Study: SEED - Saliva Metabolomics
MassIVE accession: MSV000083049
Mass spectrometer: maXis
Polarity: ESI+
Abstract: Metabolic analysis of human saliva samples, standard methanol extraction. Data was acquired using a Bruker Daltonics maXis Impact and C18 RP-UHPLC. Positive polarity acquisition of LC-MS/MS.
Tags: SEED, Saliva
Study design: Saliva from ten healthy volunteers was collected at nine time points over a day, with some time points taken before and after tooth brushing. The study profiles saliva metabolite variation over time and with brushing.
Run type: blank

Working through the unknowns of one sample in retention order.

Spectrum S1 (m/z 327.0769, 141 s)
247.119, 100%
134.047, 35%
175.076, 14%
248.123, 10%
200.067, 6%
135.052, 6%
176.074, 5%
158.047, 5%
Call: Mass differences fit SO3 to 247.119. Candidate ion formulas, none certain: C12H15N4O5S+ 0.54. If right, neutral C12H14N4O5S, [M+H]+. Assuming C12H15N4O5S+: peaks explained: 247.119 C12H15N4O2+, 200.067 C7H10N3O4+.

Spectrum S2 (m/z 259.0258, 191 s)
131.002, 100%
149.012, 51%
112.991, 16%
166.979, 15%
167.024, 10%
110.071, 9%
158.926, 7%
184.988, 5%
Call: Reads as metal adduct ion. (p = 0.82)

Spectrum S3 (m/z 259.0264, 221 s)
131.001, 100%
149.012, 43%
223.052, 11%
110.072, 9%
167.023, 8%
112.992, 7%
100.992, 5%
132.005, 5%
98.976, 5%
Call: Reads as metal adduct ion. (p = 0.82)

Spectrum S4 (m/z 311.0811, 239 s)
156.077, 100% = C6H10N3O2+ (piece *Nc1cc(OC)nc(OC)n1)
156.011, 40% = C6H6NO2S+ (piece *S(=O)(=O)c1ccc(N)cc1)
108.044, 37% = C6H6NO+
311.081, 20% = C12H15N4O4S+ (precursor)
92.049, 18% = C6H6N+ (piece *c1ccc(N)cc1)
245.103, 13% = C12H13N4O2+ (H2O2S lost)
218.023, 11% = C6H8N3O4S+ (piece *S(=O)(=O)Nc1cc(OC)nc(OC)n1)
154.061, 10% = C6H8N3O2+ (piece *Nc1cc(OC)nc(OC)n1)
173.058, 8%
155.069, 7%
157.080, 6%
230.080, 5%
Call: [M+H]+ of C12H14N4O4S, probably Sulfadimethoxine, COc1cc(NS(=O)(=O)c2ccc(N)cc2)nc(OC)n1. Class: Benzene and substituted derivatives. (p = 0.79).
Structure candidates for C12H14N4O4S [M+H]+, most likely first: Sulfadimethoxine, COc1cc(NS(=O)(=O)c2ccc(N)cc2)nc(OC)n1 (0.79); sulphamoprine, COc1cc(OC)nc(NS(=O)(=O)c2ccc(N)cc2)n1 (0.09); Sulfadoxine, COc1ncnc(NS(=O)(=O)c2ccc(N)cc2)c1OC (0.05); none of these (0.07)

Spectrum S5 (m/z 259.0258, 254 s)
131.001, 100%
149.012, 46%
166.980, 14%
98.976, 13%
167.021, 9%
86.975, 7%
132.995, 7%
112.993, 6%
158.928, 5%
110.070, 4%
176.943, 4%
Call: Reads as metal adduct ion. (p = 0.82)

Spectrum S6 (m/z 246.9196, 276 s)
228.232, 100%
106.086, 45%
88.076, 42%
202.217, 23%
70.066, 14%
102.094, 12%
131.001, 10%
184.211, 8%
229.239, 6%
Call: Unassigned.

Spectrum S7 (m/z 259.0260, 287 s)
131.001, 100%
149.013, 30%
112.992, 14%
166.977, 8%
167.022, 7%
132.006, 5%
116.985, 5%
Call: Reads as metal adduct ion. (p = 0.82)

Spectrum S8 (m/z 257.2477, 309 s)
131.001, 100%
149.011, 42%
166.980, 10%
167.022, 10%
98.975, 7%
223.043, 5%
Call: Best ion formula, uncertain: C16H33O2+. Much of the strong signal is not assigned to this ion.

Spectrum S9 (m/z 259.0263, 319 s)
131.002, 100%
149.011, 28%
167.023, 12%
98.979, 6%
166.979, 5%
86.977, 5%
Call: Reads as metal adduct ion. (p = 0.82)

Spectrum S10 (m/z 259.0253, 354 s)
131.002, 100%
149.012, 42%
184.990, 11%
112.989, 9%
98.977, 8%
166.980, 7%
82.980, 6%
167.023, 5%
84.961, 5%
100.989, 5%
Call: Reads as metal adduct ion. (p = 0.82)

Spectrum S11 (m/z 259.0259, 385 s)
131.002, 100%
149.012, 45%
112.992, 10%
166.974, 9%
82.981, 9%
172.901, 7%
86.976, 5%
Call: Reads as metal adduct ion. (p = 0.82)

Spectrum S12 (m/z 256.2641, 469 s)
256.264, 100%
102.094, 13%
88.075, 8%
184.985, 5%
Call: Ion C16H34NO+, likely [M+H]+ of C16H33NO; structure open.

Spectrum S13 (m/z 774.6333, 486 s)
184.074, 100% = C5H15NO4P+
774.630, 14% = C44H89NO7P+ (precursor)
185.076, 11%
Call: A weak lead: PC O-36:1, C44H88NO7P, [M+H]+. (p = 0.62)

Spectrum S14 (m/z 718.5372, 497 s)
282.279, 100% = C18H36NO+
283.281, 28%
339.287, 24% = C21H39O3+
184.073, 15% = C5H15NO4P+
311.259, 14% = C19H35O3+
337.274, 14% = C21H37O3+
308.299, 12%
310.311, 8% = C20H40NO+
716.455, 7%
338.280, 7% = C17H41NO3P+
280.264, 7% = C18H34NO+
135.005, 6%
158.962, 6%
140.067, 5%
Call: Ion C39H77NO8P+, likely [M+H]+ of C39H76NO8P; structure open. Class: Glycerophospholipids. (p = 0.78).
Structure candidates for C39H76NO8P [M+H]+, most likely first: CCCCCCCCC=CCCCCCCCC(=O)OCC(O)COP(=O)(O)OCCNC(=O)CCCCCCCCCCCCCCC (0.23); none of these (0.77)

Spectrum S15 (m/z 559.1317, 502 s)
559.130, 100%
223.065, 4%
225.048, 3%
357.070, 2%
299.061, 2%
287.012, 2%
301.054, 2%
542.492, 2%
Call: Reads as siloxane background ion. (p = 0.95)
